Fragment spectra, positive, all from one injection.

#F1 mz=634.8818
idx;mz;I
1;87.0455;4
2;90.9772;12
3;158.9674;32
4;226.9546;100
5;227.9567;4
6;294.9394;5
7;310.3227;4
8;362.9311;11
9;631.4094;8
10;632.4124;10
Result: Reads as inorganic or metal-containing ion. Confidence 0.80. Observed at 11.6 min.

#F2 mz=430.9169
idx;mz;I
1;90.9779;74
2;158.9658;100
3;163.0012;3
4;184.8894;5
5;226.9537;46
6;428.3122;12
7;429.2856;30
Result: Reads as salt cluster ion (C6H6O12Na7+). Confidence 0.84. Observed at 11.7 min.

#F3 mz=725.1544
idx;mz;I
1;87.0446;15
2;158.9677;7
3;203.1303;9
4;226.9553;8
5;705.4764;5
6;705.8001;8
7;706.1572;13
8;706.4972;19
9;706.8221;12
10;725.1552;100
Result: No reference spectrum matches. No confident formula. By mass alone: 87.0446 C4H7O2+. Observed at 11.7 min.

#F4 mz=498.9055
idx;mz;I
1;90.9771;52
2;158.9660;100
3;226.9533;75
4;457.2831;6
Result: Reads as salt cluster ion (C7H3O10F6Na6+). Confidence 0.96. Observed at 11.8 min.

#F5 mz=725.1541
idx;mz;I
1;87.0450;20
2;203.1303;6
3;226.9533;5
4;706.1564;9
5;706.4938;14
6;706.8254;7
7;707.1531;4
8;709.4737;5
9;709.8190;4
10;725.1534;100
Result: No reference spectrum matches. No confident formula. By mass alone: 87.0450 C4H7O2+. Observed at 11.8 min.

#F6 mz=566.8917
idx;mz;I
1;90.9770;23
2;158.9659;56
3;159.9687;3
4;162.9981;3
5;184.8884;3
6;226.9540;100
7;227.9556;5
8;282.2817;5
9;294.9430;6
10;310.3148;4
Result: Reads as inorganic or metal-containing ion. Confidence 0.80. Observed at 11.9 min.

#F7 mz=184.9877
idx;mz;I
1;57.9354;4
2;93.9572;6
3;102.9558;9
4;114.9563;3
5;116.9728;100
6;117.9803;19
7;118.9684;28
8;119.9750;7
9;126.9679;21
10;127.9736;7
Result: Reads as inorganic or metal-containing ion. Confidence 0.80. Observed at 11.9 min.

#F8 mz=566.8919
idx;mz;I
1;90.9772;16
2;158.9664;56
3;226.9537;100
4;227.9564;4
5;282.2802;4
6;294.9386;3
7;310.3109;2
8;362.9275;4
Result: Reads as inorganic or metal-containing ion. Confidence 0.80. Observed at 11.9 min.

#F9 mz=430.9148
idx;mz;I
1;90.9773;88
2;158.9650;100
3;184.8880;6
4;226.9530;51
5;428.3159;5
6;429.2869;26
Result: Reads as salt cluster ion (C6H6O12Na7+). Confidence 0.84. Observed at 12.2 min.

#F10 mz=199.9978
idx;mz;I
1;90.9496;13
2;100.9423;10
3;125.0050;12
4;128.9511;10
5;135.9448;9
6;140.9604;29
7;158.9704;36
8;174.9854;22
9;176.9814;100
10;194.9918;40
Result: Reads as inorganic or metal-containing ion. Confidence 0.80. Observed at 12.5 min.

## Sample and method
Organism: Mus musculus
Acquired on: maXis
Preparation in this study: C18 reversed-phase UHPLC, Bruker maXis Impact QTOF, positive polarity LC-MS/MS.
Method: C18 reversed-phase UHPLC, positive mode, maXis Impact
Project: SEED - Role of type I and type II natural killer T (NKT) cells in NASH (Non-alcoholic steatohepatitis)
